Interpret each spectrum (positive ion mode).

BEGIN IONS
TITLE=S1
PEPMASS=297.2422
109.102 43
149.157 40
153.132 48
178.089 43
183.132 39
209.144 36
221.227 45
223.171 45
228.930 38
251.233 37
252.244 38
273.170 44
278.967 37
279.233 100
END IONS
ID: The ion is C18H33O3+. Some main peaks are unassigned, so the spectrum may be mixed. Retention 6.7 min.

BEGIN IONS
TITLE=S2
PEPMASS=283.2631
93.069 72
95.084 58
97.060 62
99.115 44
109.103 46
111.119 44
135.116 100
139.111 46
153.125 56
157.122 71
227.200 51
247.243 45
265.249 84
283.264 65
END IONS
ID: The ion is C18H35O2+. Some main peaks are unassigned, so the spectrum may be mixed. Retention 8.0 min.

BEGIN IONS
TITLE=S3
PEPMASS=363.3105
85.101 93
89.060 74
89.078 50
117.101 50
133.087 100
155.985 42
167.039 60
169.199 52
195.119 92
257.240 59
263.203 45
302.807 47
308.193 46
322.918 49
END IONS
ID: Small ions: 117.101 C5H13N2O+, 89.060 C4H9O2+, 85.101 C6H13+. Retention 6.9 min.

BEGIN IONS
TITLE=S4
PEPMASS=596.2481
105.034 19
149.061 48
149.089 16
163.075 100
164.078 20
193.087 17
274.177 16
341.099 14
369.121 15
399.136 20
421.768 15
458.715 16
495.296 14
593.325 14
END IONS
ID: No confident match or formula. Retention 6.7 min.

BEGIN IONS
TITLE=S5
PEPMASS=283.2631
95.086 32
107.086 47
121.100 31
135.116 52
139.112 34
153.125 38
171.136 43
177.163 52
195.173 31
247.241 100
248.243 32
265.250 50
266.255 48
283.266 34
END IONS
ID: The ion is C18H35O2+. Retention 8.0 min.

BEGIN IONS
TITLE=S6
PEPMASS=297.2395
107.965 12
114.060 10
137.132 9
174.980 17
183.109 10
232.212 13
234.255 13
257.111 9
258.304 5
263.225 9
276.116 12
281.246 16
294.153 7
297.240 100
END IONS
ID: Best ion formula, uncertain: C18H33O3+. A better scan would help confirm this. Retention 6.9 min.

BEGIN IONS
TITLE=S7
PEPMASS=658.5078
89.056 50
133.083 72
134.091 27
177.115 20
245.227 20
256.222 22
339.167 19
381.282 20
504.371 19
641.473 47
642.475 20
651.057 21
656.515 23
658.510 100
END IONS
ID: Best ion formula, uncertain: C33H72NO11+. A better scan would help confirm this. Some main peaks are unassigned, so the spectrum may be mixed. Retention 7.0 min.

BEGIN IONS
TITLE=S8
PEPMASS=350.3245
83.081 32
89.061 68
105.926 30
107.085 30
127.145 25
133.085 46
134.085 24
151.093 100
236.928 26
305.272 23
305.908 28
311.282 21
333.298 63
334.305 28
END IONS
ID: Best ion formula, uncertain: C19H44NO4+. A better scan would help confirm this. Some main peaks are unassigned, so the spectrum may be mixed. Retention 7.2 min.

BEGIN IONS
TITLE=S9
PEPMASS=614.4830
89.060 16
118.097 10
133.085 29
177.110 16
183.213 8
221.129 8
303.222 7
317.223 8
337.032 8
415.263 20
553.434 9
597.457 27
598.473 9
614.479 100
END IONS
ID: Best ion formula, uncertain: C31H68NO10+. Retention 6.9 min.

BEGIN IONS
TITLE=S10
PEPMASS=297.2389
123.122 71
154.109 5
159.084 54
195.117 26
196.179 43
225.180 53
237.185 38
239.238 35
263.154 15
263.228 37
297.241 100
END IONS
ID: The ion is C16H34NaO3+. This ion alone may not settle the call. Retention 7.0 min.

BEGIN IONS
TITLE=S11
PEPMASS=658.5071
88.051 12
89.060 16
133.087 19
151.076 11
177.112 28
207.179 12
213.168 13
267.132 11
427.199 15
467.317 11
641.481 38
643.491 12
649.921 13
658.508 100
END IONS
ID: Best ion formula, uncertain: C33H72NO11+. A better scan would help confirm this. Retention 7.0 min.

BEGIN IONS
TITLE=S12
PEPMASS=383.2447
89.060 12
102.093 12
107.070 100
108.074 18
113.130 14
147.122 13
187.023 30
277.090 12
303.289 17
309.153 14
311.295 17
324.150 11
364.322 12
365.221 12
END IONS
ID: Precursor loses SO3 to 303.289. Small ions: 107.070 C4H11O3+, 89.060 C4H9O2+. Retention 7.0 min.

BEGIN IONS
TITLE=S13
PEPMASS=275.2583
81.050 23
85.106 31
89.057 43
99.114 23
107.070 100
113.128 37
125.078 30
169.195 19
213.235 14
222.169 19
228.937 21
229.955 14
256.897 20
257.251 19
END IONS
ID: Likely formula C16H34O3 ([M+H]+, ion C16H35O3+). Some main peaks are unassigned, so the spectrum may be mixed. Retention 6.9 min.

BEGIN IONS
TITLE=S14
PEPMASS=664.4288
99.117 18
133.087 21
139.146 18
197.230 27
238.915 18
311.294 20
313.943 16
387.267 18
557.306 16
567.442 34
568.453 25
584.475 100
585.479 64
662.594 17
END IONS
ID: Precursor loses SO3 to 584.475. Small ions: 99.117 C7H15+. Retention 7.3 min.

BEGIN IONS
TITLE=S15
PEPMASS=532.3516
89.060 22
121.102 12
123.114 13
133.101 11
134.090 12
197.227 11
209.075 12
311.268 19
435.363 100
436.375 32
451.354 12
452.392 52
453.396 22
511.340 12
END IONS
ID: Best ion formula, uncertain: C24H54NO9S+. A better scan would help confirm this. Retention 7.2 min.

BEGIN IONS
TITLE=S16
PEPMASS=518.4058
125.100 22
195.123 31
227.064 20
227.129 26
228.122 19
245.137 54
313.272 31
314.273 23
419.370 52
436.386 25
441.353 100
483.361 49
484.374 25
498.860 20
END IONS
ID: The ion is C28H56NO7+. A better scan would help confirm this. Some main peaks are unassigned, so the spectrum may be mixed. Retention 8.1 min.

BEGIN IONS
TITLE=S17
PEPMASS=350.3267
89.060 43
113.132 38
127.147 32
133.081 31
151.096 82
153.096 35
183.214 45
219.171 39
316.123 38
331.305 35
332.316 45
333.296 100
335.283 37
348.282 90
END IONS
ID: Best ion formula, uncertain: C19H44NO4+. Retention 7.2 min.

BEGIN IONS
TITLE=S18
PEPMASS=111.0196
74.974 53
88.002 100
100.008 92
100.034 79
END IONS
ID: Best ion formula, uncertain: C2H8O3P+. A better scan would help confirm this. Some main peaks are unassigned, so the spectrum may be mixed. Retention 8.0 min.

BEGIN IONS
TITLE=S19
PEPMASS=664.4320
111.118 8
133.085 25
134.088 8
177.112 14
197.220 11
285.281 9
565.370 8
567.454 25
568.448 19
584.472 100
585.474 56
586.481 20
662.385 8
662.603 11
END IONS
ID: Best ion formula, uncertain: C30H66NO12S+. The call may need more than this one scan. Retention 7.3 min.

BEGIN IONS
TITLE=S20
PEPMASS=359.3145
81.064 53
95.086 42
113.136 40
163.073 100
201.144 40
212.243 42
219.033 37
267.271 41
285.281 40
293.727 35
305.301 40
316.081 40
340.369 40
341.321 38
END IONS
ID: The ion is C21H43O4+. A better scan would help confirm this. Some main peaks are unassigned, so the spectrum may be mixed. Retention 8.1 min.

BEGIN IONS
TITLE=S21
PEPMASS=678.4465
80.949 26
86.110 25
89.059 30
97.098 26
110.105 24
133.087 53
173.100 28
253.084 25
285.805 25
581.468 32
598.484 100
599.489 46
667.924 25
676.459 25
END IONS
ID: Small ions: 89.059 C4H9O2+. Retention 7.8 min.

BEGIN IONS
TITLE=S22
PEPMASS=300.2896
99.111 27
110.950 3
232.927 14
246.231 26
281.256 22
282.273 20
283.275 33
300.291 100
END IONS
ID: Best ion formula, uncertain: C18H38NO2+. Some main peaks are unassigned, so the spectrum may be mixed. Retention 7.0 min.

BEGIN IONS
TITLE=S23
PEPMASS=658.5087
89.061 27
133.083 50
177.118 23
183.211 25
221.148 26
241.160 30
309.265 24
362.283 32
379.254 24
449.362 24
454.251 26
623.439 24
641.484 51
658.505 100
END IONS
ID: Best ion formula, uncertain: C33H72NO11+. A better scan would help confirm this. Some main peaks are unassigned, so the spectrum may be mixed. Retention 7.0 min.

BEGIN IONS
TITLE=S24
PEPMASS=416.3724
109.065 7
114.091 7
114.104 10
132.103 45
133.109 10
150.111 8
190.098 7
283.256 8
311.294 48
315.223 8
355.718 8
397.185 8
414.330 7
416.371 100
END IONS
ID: Best ion formula, uncertain: C24H50NO4+. A better scan would help confirm this. Confidence 0.72. Retention 6.8 min.
Peak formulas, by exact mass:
m/z 109.065 C7H9O+
m/z 114.091 C6H12NO+
m/z 132.103 C6H14NO2+
m/z 150.111 C6H16NO3+
m/z 311.294 C20H39O2+ (C4H11NO2 lost)
m/z 416.371 C24H50NO4+ precursor
Possible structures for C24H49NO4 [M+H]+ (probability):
CCCCCCCCCCCCCCCCCC(=O)OCCN(CCO)CCO 12%
2-[bis(2-hexoxyethyl)amino]ethyl hexanoate, CCCCCCOCCN(CCOCCCCCC)CCOC(=O)CCCCC 3%
other 85%

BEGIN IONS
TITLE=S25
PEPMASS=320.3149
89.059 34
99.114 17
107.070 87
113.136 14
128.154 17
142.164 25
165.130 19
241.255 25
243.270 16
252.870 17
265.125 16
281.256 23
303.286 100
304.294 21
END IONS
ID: The ion is C18H42NO3+. A better scan would help confirm this. Retention 7.7 min.

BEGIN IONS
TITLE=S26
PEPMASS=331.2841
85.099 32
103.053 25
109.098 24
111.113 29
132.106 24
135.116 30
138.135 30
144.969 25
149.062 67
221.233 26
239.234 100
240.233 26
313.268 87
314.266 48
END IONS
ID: Best ion formula, uncertain: C19H39O4+. Some main peaks are unassigned, so the spectrum may be mixed. Retention 7.5 min.

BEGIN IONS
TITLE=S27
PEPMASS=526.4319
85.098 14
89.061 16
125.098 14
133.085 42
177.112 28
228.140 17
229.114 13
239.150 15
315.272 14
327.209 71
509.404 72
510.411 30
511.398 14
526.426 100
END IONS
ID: Best ion formula, uncertain: C27H60NO8+. A better scan would help confirm this. Retention 7.0 min.

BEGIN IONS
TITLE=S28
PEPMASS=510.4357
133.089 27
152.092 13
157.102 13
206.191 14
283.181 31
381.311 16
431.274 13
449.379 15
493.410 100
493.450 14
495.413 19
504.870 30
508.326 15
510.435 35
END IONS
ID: The ion is C27H60NO7+. A better scan would help confirm this. Retention 8.0 min.

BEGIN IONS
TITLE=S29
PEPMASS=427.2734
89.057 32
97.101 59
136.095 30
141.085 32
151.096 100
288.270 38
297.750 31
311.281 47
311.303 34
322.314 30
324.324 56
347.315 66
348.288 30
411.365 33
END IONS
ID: The ion is C20H43O7S+. This ion alone may not settle the call. Some main peaks are unassigned, so the spectrum may be mixed. Retention 7.1 min.

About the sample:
Organism or sample type: Homo sapiens
Mass spectrometer: maXis
Treatment: personal products resumed
Clinical group: healthy
Material: skin swab, Foot
Method: C18 positive ESI, maXis Q-TOF
Time: week 9
Title: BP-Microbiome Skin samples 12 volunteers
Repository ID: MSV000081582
